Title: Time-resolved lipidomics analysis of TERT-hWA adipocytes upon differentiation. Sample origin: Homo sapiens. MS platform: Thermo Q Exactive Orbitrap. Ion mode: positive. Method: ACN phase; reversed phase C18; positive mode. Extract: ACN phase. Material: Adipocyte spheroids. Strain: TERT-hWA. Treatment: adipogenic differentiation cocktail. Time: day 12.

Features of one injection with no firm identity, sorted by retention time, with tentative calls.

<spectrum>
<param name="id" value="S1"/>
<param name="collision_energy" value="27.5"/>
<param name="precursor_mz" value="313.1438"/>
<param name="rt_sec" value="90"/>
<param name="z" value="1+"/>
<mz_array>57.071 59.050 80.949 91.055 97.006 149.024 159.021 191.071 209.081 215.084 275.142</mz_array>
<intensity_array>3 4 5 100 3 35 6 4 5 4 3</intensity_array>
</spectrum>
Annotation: [M+H]+ of C19H20O4; probably Benzyl butyl phthalate, CCCCOC(=O)c1ccccc1C(=O)OCc1ccccc1 or a near isomer. Class: Benzene and substituted derivatives.
Chance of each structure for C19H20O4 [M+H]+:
  0.83 Benzyl butyl phthalate, CCCCOC(=O)c1ccccc1C(=O)OCc1ccccc1
  0.17 not listed
Peaks:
  209.081 = C11H13O4+
  191.071 = C11H11O3+
  149.024 = C8H5O3+
  91.055 = C7H7+
  59.050 = C3H7O+

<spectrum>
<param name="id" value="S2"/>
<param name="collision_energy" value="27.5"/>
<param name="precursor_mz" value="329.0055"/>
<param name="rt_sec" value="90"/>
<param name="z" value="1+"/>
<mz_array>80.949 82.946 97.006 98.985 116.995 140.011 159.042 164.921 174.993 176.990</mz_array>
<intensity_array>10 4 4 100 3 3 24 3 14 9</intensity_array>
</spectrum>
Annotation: Ion formula probably C9H19Cl3O4P+. The selected precursor is its M+2 isotope peak.

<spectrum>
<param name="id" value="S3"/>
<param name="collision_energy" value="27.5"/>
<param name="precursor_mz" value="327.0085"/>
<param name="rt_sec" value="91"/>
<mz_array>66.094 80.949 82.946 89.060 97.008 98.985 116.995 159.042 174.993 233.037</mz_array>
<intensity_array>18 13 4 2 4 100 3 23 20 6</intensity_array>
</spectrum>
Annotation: Ion formula probably C9H19Cl3O4P+. The spectrum may be mixed.

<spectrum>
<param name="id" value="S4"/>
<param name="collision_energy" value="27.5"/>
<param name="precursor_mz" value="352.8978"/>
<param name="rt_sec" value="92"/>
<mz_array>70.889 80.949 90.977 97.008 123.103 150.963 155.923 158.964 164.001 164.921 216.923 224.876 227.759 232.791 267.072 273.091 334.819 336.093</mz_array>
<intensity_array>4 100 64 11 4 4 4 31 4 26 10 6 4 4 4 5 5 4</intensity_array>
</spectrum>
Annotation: Reads as inorganic or metal-containing ion.

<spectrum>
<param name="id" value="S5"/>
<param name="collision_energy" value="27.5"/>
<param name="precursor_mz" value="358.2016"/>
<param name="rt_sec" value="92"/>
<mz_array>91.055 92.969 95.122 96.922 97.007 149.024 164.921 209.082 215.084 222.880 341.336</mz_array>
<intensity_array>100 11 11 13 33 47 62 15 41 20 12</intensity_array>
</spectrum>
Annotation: Composition C21H28NO4+; not identified further. This scan alone may not settle the call. Some main peaks are unassigned, so the spectrum may be mixed.

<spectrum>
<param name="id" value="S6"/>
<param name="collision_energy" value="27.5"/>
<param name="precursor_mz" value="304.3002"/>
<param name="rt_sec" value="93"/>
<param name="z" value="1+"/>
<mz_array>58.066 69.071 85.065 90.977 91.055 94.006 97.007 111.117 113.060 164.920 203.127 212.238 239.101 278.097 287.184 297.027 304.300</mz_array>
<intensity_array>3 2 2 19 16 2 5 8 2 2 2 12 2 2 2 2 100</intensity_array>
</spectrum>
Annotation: Composition C21H38N+; not identified further. Class: Benzene and substituted derivatives.
Peaks:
  304.300 = precursor
  212.238 = C14H30N+ loss of C7H8
  111.117 = C8H15+
  91.055 = C7H7+
  69.071 = C5H9+
  58.066 = C3H8N+

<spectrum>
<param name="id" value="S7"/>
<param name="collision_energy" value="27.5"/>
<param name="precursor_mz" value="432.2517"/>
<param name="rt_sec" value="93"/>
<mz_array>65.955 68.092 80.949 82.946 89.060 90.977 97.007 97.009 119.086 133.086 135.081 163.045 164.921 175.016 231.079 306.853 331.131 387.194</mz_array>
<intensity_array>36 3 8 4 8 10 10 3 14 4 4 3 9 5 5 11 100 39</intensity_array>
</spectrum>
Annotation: Neutral losses: C2H7N to 387.194. By mass alone: 119.086 C9H11+, 89.060 C4H9O2+. No formula scored well. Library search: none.

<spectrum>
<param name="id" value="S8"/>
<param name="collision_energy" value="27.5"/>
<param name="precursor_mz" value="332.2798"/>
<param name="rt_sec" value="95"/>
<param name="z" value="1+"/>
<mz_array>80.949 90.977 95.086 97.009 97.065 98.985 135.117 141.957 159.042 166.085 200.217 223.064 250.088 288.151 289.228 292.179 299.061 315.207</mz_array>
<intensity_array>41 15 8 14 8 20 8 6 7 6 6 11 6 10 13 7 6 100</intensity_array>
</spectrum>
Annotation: Ion formula probably C18H38NO4+. This scan alone may not settle the call. Some main peaks are unassigned, so the spectrum may be mixed. The spectrum may be mixed.

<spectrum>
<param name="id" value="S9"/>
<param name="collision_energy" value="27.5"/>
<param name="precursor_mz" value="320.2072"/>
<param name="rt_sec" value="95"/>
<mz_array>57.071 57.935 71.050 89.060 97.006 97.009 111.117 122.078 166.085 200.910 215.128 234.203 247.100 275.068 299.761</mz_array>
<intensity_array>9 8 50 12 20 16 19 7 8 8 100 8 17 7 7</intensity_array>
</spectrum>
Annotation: [M+NH4]+ of C15H26O6, probably Tributyrin (C4:0), CCCC(=O)OCC(COC(=O)CCC)OC(=O)CCC. This scan alone may not settle the call. The spectrum may be mixed.
Chance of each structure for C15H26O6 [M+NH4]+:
  0.75 Tributyrin (C4:0), CCCC(=O)OCC(COC(=O)CCC)OC(=O)CCC
  0.04 2,3-bis(2-methylpropanoyloxy)propyl 2-methylpropanoate, CC(C)C(=O)OCC(COC(=O)C(C)C)OC(=O)C(C)C
  0.21 not listed
Peaks:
  215.128 = C11H19O4+
  111.117 = C8H15+
  89.060 = C4H9O2+ (piece *OC(=O)CCC)
  71.050 = C4H7O+ (piece *C(=O)CCC)
  57.071 = C4H9+

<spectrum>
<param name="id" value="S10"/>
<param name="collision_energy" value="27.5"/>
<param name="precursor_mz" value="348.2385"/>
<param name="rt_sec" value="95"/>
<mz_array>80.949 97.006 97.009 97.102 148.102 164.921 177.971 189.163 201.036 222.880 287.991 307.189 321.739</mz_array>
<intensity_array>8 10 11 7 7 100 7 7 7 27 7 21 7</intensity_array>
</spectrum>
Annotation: Ion formula probably C17H34NO6+. This spectrum alone may not be enough to confirm it. Some main peaks are unassigned, so the spectrum may be mixed. The spectrum may be mixed.

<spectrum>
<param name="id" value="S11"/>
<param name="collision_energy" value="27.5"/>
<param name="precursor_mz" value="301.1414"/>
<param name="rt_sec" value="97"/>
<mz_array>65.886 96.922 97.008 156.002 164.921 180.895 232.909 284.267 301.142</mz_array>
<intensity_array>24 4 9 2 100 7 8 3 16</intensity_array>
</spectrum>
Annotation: Composition C16H22NaO4+; not identified further. This ion alone may not settle the call. Some main peaks are unassigned, so the spectrum may be mixed. The spectrum may be mixed.

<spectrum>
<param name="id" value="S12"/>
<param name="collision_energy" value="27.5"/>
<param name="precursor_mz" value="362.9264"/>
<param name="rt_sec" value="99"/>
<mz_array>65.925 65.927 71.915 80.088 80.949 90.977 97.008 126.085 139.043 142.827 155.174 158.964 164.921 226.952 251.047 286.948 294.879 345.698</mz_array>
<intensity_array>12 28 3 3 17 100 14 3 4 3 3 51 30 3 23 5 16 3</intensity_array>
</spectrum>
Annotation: Reads as inorganic or metal-containing ion. The spectrum may be mixed.

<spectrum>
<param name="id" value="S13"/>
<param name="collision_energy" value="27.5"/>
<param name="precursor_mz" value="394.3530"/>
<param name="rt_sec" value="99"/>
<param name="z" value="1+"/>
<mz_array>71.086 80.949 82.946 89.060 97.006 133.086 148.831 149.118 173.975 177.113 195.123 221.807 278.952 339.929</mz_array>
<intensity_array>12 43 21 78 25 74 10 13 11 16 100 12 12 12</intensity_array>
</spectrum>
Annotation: Likely formula C21H44O5 ([M+NH4]+, ion C21H48NO5+). Class: Organooxygen compounds. This scan alone may not settle the call.
Chance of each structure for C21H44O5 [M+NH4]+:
  0.18 2-[2-[2-(2-tridecoxyethoxy)ethoxy]ethoxy]ethanol, CCCCCCCCCCCCCOCCOCCOCCOCCO
  0.03 CCCCCCCCCCCC(C)OCCOCCOCCOCCO (in silico)
  0.79 not listed
Peaks:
  195.123 = C8H19O5+
  149.118 = C7H17O3+
  71.086 = C5H11+

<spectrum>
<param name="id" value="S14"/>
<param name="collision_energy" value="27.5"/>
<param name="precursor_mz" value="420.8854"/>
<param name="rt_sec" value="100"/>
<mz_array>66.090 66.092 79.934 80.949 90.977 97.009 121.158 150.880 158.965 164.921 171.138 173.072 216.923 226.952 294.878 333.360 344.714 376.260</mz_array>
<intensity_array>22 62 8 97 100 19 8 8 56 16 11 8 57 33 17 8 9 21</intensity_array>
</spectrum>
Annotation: Reads as inorganic or metal-containing ion.

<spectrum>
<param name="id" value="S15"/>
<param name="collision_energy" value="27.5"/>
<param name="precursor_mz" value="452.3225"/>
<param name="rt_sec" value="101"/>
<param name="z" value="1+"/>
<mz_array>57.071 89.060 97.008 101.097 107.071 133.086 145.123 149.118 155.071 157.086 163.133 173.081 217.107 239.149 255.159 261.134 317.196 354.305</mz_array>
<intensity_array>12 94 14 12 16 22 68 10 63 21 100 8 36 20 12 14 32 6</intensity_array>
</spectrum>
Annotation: [M+NH4]+ of C22H42O8, probably Bis[2-(2-butoxyethoxy)ethyl] hexandioate, CCCCOCCOCCOC(=O)CCCCC(=O)OCCOCCOCCCC.
Chance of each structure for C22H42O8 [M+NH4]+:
  0.71 Bis[2-(2-butoxyethoxy)ethyl] hexandioate, CCCCOCCOCCOC(=O)CCCCC(=O)OCCOCCOCCCC
  0.29 not listed
Peaks:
  239.149 = C10H23O6+
  217.107 = C10H17O5+
  173.081 = C8H13O4+
  163.133 = C8H19O3+ (piece *OCCOCCOCCCC)
  157.086 = C8H13O3+
  155.071 = C8H11O3+
  149.118 = C7H17O3+
  145.123 = C8H17O2+ (piece *CCOCCOCCCC)
  133.086 = C6H13O3+
  107.071 = C4H11O3+
  101.097 = C6H13O+ (piece *CCOCCCC)
  89.060 = C4H9O2+
  57.071 = C4H9+ (piece *CCCC)

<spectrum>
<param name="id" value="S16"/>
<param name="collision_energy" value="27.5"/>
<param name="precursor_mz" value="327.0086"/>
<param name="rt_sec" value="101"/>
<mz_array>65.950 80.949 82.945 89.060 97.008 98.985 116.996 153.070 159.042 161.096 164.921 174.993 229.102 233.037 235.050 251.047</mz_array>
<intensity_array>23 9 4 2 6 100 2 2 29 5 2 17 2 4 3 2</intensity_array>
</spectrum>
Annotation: Ion formula probably C9H19Cl3O4P+.

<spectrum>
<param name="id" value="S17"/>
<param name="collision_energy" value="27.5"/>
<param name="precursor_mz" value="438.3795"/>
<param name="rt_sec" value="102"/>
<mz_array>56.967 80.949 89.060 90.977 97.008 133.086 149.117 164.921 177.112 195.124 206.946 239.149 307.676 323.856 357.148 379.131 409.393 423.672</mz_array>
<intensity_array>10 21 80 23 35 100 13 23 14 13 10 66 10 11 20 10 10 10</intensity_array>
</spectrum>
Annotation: Likely formula C23H48O6 ([M+NH4]+, ion C23H52NO6+). Class: Organooxygen compounds. This scan alone may not settle the call.
Chance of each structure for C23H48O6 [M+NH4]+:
  0.25 2-[2-[2-[2-(2-tridecoxyethoxy)ethoxy]ethoxy]ethoxy]ethanol, CCCCCCCCCCCCCOCCOCCOCCOCCOCCO
  0.04 CCCCCCCCCCCC(C)OCCOCCOCCOCCOCCO (in silico)
  0.71 not listed
Peaks:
  239.149 = C10H23O6+
  195.124 = C8H19O5+
  149.117 = C7H17O3+

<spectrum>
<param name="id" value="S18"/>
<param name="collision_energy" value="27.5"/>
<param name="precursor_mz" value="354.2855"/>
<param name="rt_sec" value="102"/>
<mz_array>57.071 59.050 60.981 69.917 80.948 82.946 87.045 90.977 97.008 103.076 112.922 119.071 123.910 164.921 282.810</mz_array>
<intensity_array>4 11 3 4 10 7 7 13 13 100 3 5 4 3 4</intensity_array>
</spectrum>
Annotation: Tentatively CCCCOCCOCCOCOCCOCCOCCCC (C17H36O6, [M+NH4]+).
Chance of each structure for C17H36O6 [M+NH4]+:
  0.59 CCCCOCCOCCOCOCCOCCOCCCC
  0.41 not listed
Peaks:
  119.071 = C5H11O3+
  103.076 = C5H11O2+
  87.045 = C4H7O2+
  59.050 = C3H7O+
  57.071 = C4H9+

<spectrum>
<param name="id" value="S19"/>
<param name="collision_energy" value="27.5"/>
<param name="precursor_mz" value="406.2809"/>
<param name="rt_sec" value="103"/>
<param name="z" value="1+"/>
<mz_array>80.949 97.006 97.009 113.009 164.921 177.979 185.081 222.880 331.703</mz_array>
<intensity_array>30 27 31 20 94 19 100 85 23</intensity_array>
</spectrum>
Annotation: Ion formula probably C20H40NO7+. Some main peaks are unassigned, so the spectrum may be mixed.

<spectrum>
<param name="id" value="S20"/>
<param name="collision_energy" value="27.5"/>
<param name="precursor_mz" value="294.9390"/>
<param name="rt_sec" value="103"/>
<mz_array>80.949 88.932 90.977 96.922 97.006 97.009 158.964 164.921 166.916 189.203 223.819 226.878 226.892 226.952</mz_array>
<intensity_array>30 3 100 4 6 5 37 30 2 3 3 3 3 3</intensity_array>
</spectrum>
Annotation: Reads as inorganic or metal-containing ion. The spectrum may be mixed.

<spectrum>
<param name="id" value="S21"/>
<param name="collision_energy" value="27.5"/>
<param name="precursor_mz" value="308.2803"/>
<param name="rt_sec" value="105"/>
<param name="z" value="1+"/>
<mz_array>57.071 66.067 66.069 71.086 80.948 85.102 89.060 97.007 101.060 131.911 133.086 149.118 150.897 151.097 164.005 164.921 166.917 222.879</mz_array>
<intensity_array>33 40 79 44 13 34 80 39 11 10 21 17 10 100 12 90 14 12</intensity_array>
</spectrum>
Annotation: Likely formula C16H34O4 ([M+NH4]+, ion C16H38NO4+). Class: Organooxygen compounds.
Chance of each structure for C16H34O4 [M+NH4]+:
  0.21 2-[2-(2-decoxyethoxy)ethoxy]ethanol, CCCCCCCCCCOCCOCCOCCO
  0.16 2-[2-(2-decan-2-yloxyethoxy)ethoxy]ethanol, CCCCCCCCC(C)OCCOCCOCCO
  0.03 2-[2-[2-(3-methylnonoxy)ethoxy]ethoxy]ethanol, CCCCCCC(C)CCOCCOCCOCCO
  0.03 2-[2-(2-decan-3-yloxyethoxy)ethoxy]ethanol, CCCCCCCC(CC)OCCOCCOCCO
  0.57 not listed
Peaks:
  151.097 = C6H15O4+
  149.118 = C7H17O3+
  101.060 = C5H9O2+
  85.102 = C6H13+
  71.086 = C5H11+
  57.071 = C4H9+

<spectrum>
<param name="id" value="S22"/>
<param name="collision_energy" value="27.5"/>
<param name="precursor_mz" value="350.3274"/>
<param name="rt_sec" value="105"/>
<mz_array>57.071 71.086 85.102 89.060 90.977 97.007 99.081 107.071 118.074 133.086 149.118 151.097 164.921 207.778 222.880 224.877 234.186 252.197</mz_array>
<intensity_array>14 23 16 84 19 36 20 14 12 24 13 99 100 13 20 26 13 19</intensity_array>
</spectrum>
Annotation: Likely formula C19H40O4 ([M+NH4]+, ion C19H44NO4+). Some main peaks are unassigned, so the spectrum may be mixed. The spectrum may be mixed.

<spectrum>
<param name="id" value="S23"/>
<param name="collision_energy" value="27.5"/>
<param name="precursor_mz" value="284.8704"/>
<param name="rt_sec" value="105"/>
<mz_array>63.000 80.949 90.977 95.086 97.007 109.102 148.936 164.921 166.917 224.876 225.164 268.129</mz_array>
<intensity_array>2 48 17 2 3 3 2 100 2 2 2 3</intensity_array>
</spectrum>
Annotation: Reads as inorganic or metal-containing ion. The spectrum may be mixed.

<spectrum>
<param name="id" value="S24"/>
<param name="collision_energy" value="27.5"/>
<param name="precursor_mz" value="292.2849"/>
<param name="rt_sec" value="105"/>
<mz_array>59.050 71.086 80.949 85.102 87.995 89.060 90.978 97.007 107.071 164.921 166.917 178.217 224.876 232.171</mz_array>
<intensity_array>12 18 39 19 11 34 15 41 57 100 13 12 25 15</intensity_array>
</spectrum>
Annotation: Ion formula probably C16H38NO3+. Some main peaks are unassigned, so the spectrum may be mixed.

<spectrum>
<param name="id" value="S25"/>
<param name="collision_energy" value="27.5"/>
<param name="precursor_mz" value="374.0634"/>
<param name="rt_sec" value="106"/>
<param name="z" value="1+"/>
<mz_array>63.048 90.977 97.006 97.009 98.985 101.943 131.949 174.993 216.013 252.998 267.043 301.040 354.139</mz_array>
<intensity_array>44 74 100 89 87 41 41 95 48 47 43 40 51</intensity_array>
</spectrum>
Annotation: Reads as inorganic or metal-containing ion. This scan alone may not settle the call.
